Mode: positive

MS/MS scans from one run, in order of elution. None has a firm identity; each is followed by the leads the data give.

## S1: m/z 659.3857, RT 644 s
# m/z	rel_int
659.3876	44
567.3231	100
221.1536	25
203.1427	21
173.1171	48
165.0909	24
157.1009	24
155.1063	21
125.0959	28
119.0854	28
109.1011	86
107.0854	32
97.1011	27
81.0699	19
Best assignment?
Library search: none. No confident formula. By mass alone: 173.1171 C9H17O3+, 165.0909 C10H13O2+, 157.1009 C12H13+, 155.1063 C9H15O2+, 125.0959 C8H13O+, 119.0854 C9H11+, 109.1011 C8H13+, 107.0854 C8H11+, 97.1011 C7H13+, 81.0699 C6H9+.

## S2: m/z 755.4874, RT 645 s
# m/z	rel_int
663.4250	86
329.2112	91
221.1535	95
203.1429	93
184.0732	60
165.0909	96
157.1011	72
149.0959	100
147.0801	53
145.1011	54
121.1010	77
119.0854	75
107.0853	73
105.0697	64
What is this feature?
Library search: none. No confident formula. By mass alone: 165.0909 C10H13O2+, 157.1011 C12H13+, 149.0959 C10H13O+, 121.1010 C9H13+, 119.0854 C9H11+, 107.0853 C8H11+, 105.0697 C8H9+.

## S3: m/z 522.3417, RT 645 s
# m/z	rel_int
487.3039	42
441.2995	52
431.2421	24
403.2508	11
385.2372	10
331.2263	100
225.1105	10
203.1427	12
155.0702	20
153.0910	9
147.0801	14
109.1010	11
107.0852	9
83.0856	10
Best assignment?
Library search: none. No confident formula. By mass alone: 155.0702 C8H11O3+, 153.0910 C9H13O2+, 109.1010 C8H13+, 107.0852 C8H11+, 83.0856 C6H11+.

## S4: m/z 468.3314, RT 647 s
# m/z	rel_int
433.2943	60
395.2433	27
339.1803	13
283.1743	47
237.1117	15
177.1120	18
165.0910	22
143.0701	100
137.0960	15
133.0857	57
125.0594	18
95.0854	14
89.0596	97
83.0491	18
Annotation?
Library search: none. No confident formula. By mass alone: 165.0910 C10H13O2+, 143.0701 C7H11O3+, 137.0960 C9H13O+, 125.0594 C7H9O2+, 95.0854 C7H11+, 89.0596 C4H9O2+, 83.0491 C5H7O+. Commonly read as 89.0596 (polyethylene glycol unit), though other structures fit.

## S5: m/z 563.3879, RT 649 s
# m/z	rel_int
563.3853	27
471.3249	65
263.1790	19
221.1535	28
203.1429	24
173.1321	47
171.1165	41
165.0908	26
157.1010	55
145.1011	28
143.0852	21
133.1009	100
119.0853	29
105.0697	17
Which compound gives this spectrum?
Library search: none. No confident formula. By mass alone: 173.1321 C13H17+, 171.1165 C13H15+, 157.1010 C12H13+, 143.0852 C11H11+, 119.0853 C9H11+, 105.0697 C8H9+.

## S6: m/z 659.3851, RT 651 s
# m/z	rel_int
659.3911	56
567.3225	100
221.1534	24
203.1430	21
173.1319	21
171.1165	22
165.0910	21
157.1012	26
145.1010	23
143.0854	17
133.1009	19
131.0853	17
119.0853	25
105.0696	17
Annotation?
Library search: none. No confident formula. By mass alone: 173.1319 C13H17+, 171.1165 C13H15+, 165.0910 C10H13O2+, 157.1012 C12H13+, 143.0854 C11H11+, 131.0853 C10H11+, 119.0853 C9H11+, 105.0696 C8H9+.

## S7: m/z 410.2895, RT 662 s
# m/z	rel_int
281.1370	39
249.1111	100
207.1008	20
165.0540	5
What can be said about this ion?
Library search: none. No confident formula.

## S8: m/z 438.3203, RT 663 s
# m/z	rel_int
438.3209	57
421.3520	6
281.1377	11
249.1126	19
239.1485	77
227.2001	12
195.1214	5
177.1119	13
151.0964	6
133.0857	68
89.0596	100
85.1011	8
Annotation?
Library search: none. No confident formula. By mass alone: 151.0964 C6H15O4+, 89.0596 C4H9O2+, 85.1011 C6H13+. Commonly read as 89.0596 (polyethylene glycol unit), though other structures fit.

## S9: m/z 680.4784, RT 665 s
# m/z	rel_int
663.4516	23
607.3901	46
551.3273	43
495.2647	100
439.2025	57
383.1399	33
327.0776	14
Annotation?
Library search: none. No confident formula.

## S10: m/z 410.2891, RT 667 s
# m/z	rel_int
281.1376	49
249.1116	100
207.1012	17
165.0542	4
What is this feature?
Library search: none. No confident formula.

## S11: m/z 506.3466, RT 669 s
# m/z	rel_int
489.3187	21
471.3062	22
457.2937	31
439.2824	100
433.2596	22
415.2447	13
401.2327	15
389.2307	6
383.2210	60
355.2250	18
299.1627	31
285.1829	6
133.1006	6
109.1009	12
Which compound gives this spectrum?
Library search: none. No confident formula. By mass alone: 109.1009 C8H13+.

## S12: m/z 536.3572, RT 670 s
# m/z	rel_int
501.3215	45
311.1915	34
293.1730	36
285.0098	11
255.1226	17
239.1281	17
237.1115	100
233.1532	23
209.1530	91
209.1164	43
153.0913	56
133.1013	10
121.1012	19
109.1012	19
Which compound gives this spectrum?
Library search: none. No confident formula. By mass alone: 153.0913 C9H13O2+, 121.1012 C9H13+, 109.1012 C8H13+.

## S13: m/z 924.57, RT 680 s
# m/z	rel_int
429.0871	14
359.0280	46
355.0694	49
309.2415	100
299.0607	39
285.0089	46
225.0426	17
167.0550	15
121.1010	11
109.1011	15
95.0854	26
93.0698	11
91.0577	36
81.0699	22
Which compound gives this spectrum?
Likely siloxane background ion. Estimated probability 0.95.

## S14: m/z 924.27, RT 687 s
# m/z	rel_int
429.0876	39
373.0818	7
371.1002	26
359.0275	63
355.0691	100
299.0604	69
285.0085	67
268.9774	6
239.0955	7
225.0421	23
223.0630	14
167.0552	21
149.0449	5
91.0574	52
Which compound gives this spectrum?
Likely siloxane background ion. Estimated probability 0.95.

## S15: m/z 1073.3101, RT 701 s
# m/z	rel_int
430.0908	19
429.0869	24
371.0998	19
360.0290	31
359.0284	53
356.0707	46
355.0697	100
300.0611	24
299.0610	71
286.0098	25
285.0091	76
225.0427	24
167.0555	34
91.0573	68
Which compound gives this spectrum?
Likely siloxane background ion. Estimated probability 0.95.

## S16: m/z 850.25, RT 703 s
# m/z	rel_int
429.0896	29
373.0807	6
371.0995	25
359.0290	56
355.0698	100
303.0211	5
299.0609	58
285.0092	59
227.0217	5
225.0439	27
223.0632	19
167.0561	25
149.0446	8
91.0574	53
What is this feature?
Likely siloxane background ion. Estimated probability 0.95.

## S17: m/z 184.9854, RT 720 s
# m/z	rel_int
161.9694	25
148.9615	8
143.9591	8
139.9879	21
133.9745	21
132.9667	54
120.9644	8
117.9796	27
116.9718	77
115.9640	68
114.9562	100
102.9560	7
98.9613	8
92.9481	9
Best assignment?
Likely inorganic or metal-containing ion. Estimated probability 0.80.

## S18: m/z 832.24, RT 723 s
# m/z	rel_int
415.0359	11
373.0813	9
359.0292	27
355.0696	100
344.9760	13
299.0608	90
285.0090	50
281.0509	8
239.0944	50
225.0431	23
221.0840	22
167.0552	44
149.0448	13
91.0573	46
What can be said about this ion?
Likely siloxane background ion. Estimated probability 0.95.

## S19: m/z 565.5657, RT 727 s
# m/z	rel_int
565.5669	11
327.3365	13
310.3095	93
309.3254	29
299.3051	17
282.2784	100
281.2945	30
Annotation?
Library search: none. No confident formula.

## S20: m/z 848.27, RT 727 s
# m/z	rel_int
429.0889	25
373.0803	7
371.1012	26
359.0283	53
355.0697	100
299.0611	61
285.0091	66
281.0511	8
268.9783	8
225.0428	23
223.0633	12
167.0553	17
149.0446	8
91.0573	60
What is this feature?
Likely siloxane background ion. Estimated probability 0.95.

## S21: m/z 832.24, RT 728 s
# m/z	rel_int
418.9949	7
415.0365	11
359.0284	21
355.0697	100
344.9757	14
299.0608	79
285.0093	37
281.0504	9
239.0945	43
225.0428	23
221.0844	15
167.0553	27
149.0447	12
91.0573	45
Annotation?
Likely siloxane background ion. Estimated probability 0.95.

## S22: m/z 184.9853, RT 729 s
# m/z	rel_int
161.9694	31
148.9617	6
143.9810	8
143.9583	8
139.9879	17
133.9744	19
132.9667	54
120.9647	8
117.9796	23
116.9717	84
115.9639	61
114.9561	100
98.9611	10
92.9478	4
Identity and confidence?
Likely inorganic or metal-containing ion. Estimated probability 0.80.

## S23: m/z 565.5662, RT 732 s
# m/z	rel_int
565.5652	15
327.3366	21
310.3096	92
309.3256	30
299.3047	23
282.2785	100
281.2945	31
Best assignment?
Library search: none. No confident formula.

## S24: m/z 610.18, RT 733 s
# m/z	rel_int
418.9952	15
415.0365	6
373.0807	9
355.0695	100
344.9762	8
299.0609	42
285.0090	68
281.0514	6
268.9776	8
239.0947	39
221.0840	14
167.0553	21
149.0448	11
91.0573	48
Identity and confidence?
Likely siloxane background ion. Estimated probability 0.95.

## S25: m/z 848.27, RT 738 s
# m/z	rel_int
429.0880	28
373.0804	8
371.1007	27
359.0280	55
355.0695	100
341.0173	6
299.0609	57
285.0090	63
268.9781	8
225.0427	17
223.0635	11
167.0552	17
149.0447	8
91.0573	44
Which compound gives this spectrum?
Likely siloxane background ion. Estimated probability 0.95.

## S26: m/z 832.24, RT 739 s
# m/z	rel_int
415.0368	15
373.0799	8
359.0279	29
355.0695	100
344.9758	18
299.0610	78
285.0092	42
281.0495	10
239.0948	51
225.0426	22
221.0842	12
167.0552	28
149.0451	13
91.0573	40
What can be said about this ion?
Likely siloxane background ion. Estimated probability 0.95.

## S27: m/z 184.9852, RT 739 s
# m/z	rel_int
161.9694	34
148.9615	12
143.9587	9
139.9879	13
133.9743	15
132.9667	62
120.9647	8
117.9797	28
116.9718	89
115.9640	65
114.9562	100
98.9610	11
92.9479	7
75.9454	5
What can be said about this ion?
Likely inorganic or metal-containing ion. Estimated probability 0.80.

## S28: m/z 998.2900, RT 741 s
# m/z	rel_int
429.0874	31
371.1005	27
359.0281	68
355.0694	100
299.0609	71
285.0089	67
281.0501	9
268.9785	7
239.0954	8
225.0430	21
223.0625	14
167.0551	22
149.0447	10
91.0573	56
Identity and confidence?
Likely siloxane background ion. Estimated probability 0.95.

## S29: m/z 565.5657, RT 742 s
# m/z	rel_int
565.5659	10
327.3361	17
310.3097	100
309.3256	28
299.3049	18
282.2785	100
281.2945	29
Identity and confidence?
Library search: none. No confident formula.
